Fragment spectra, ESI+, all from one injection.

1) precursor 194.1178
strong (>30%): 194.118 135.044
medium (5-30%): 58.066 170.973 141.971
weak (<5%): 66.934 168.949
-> [M]+ of C11H16NO2; best candidate, uncertain: (4-carboxyphenyl)methyl-trimethylazanium, C[N+](C)(C)Cc1ccc(C(=O)O)cc1. Confidence 0.56. RT 3.3 min.
Possible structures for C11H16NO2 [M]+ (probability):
  (4-carboxyphenyl)methyl-trimethylazanium, C[N+](C)(C)Cc1ccc(C(=O)O)cc1 (0.56)
  (3-carboxyphenyl)methyl-trimethylazanium, C[N+](C)(C)Cc1cccc(C(=O)O)c1 (0.06)
  not listed (0.38)
Annotated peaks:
  58.066 C3H8N+
  135.044 C8H7O2+ (loss of C3H9N)
  194.118 precursor

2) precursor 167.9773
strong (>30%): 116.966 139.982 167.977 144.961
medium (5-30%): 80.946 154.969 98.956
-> Likely inorganic or metal-containing ion. Confidence 0.80. RT 3.3 min.

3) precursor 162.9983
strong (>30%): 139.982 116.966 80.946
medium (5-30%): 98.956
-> Likely inorganic or metal-containing ion. Confidence 0.80. RT 3.3 min.

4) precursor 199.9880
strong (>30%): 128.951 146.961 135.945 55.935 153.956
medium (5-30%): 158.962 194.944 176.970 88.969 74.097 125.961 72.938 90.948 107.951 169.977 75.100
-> Likely inorganic or metal-containing ion. Confidence 0.80. RT 3.3 min.

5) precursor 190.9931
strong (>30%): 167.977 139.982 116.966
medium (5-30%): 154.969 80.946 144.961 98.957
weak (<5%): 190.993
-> Likely inorganic or metal-containing ion. Confidence 0.80. RT 3.4 min.

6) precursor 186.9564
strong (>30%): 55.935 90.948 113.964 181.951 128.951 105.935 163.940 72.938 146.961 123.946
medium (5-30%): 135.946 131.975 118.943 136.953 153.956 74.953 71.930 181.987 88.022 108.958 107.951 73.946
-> Likely inorganic or metal-containing ion. Confidence 0.80. RT 3.4 min.

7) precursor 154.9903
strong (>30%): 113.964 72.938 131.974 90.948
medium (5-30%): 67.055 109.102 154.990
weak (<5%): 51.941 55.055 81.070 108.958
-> Likely inorganic or metal-containing ion. Confidence 0.80. RT 3.4 min.

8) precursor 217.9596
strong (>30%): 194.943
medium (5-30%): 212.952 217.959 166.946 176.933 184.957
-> Likely inorganic or metal-containing ion. Confidence 0.80. RT 3.4 min.

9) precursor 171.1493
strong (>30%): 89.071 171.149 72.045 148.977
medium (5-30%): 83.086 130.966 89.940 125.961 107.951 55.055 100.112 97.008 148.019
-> Ion C9H19N2O+, likely [M+H]+ of C9H18N2O; structure open. Confidence 0.88. RT 3.4 min.
Possible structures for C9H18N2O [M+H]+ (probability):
  3-Cyclohexyl-1,1-dimethylurea, CN(C)C(=O)NC1CCCCC1 (0.38)
  not listed (0.62)
Annotated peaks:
  55.055 C4H7+
  72.045 C3H6NO+ (loss of C6H13N)
  83.086 C6H11+ (loss of C3H8N2O)
  89.071 C3H9N2O+ (loss of C6H10)
  100.112 C6H14N+ (loss of C3H5NO)
  171.149 precursor

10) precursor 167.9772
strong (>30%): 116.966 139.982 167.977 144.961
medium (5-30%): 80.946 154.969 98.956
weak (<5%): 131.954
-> Likely inorganic or metal-containing ion. Confidence 0.80. RT 3.4 min.

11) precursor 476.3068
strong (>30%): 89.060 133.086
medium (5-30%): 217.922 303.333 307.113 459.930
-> [M+NH4]+ of C20H42O11, probably decaethylene glycol, OCCOCCOCCOCCOCCOCCOCCOCCOCCOCCO. Likely class: Organooxygen compounds. Confidence 0.84. RT 3.4 min.
Possible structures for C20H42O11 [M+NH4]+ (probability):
  decaethylene glycol, OCCOCCOCCOCCOCCOCCOCCOCCOCCOCCO (0.84)
  COC(COCCOCCOCCOCCOCCOCCOCCOCCO)OC (0.04)
  not listed (0.12)
Annotated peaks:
  89.060 C4H9O2+ (*CCOCCO)
  133.086 C6H13O3+ (*CCOCCOCCO)

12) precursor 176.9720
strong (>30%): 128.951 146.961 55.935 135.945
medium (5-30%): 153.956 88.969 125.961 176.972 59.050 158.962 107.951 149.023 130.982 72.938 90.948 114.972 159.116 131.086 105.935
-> Likely inorganic or metal-containing ion. Confidence 0.80. RT 3.4 min.

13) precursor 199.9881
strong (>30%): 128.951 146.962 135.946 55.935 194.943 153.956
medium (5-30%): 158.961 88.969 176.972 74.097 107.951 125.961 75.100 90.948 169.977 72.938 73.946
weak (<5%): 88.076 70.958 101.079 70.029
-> Likely inorganic or metal-containing ion. Confidence 0.80. RT 3.4 min.

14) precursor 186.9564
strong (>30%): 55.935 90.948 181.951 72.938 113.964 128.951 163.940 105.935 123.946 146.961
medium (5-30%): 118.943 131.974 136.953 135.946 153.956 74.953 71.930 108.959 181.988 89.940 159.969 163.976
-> Likely inorganic or metal-containing ion. Confidence 0.80. RT 3.5 min.

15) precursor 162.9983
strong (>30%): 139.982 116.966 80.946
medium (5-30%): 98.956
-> Likely inorganic or metal-containing ion. Confidence 0.80. RT 3.5 min.

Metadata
Acquired on: Q Exactive HF
Run type: blank
Title: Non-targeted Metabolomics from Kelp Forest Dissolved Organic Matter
